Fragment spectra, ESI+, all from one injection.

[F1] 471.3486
50-100%:
453.3376 [C30H45O3+ (H2O lost)]	471.3503 [C30H47O4+ precursor]	95.0856 [C7H11+]	107.0856 [C8H11+]	137.1325 [C10H17+]	155.1432 [C10H19O+]	81.0700 [C6H9+]	109.1012 [C8H13+]
15-50%:
121.1012	93.0700 [C7H9+]
Result: C30H47O4+; most likely C30H46O4 as [M+H]+. No structure assigned. (p = 0.81). RT 301 s.
Chance of each structure for C30H46O4 [M+H]+: CC(C)C(=O)CCC(C)C1CCC2(C)C3=C(C(=O)CC12C)C1(C)CCC(O)C(C)(C)C1CC3=O, p=0.11; 11-Keto-beta-boswellic acid, CC1CCC2(C)CCC3(C)C(=CC(=O)C4C5(C)CCC(O)C(C)(C(=O)O)C5CCC43C)C2C1C, p=0.04; something else, p=0.85

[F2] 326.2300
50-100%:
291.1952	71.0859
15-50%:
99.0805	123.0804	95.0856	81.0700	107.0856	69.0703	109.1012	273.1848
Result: Small ions: 109.1012 C8H13+, 107.0856 C8H11+, 95.0856 C7H11+, 81.0700 C6H9+, 71.0859 C5H11+, 69.0703 C5H9+. Formula: undetermined. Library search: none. RT 303 s.

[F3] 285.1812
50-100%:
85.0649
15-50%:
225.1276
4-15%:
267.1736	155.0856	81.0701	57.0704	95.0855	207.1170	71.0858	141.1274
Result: Small ions: 95.0855 C7H11+, 81.0701 C6H9+, 71.0858 C5H11+, 57.0704 C4H9+. Formula: undetermined. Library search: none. RT 304 s.

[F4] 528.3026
50-100%:
387.2896 [C23H37N3O2+•]
15-50%:
95.0856 [C7H11+]	81.0701 [C6H9+]	342.2988	67.0546 [C5H7+]	93.0699 [C7H9+]	340.2930	107.0855 [C8H11+]	79.0545 [C6H7+]	341.2960 [C23H37N2+]
Result: Tentative composition C24H42N5O8+. The call may need more than this one scan. (p = 0.69). RT 304 s.

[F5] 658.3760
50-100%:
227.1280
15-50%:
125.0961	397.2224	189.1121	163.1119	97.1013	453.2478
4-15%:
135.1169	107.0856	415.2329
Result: Small ions: 135.1169 C10H15+, 107.0856 C8H11+, 97.1013 C7H13+. Formula candidates: C33H56NO12+ (100% of fragment height). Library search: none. RT 303 s.

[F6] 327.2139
50-100%:
327.2144 [C16H32NaO5+ precursor]
15-50%:
97.1013 [C7H13+]	81.0701 [C6H9+]	69.0702 [C5H9+]	95.0856 [C7H11+]	125.0962	83.0857 [C6H11+]	57.0704 [C4H9+]	109.1013 [C8H13+]
4-15%:
71.0859 [C5H11+]
Result: Tentative composition C16H32NaO5+. (p = 0.78). RT 304 s.

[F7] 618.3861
50-100%:
227.1279 [C12H19O4+]	125.0961
15-50%:
413.2538 [C22H37O7+]	189.1121 [C9H17O4+]	97.1012 [C7H13+]	397.2224 [C21H33O7+]	123.1168 [C9H15+]	415.2328 [C21H35O8+]	583.3477 [C31H51O10+ (H2O + NH3 lost)]	83.0857 [C6H11+]
Result: Tentative composition C31H56NO11+. RT 303 s.

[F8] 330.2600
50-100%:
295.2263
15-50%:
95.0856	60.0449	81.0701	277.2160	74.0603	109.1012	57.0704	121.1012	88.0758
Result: Small ions: 109.1012 C8H13+, 95.0856 C7H11+, 88.0758 C4H10NO+, 81.0701 C6H9+, 74.0603 C3H8NO+, 60.0449 C2H6NO+, 57.0704 C4H9+. Formula: undetermined. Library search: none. RT 307 s.

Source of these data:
Sample origin: Homo sapiens
Instrument: Q Exactive
Study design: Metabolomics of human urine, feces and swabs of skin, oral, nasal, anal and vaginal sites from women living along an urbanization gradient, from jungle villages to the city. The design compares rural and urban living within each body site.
Extract: ethanol-water (9:1)
Method: C18 positive ESI, Q Exactive
Material: vagina
Clinical group: healthy
Project: Amerindians UrbanizationGradient
MassIVE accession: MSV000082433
